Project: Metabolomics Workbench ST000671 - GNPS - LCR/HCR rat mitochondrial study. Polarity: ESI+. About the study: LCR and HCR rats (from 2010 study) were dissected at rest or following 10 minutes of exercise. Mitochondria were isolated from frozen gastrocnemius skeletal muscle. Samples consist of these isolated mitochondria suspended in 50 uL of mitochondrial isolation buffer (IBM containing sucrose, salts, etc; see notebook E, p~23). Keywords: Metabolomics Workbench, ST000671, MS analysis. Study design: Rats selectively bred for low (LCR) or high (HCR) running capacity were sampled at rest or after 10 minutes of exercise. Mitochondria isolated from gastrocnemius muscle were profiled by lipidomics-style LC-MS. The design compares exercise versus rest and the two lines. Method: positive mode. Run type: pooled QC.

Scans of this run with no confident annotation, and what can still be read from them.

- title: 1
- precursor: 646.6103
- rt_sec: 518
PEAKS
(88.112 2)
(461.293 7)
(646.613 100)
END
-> The ion is C40H81NNaO3+. This ion alone may not settle the call.

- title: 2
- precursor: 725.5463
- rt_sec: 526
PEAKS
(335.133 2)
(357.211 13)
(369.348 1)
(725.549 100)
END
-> Best ion formula, uncertain: C47H74NaO4+. This ion alone may not settle the call.

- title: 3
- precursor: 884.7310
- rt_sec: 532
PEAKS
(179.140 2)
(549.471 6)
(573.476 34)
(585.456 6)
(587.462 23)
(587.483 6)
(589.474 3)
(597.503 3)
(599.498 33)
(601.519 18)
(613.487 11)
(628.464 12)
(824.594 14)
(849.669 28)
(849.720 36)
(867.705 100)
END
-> The ion is C55H98NO7+. A better scan would help confirm this.
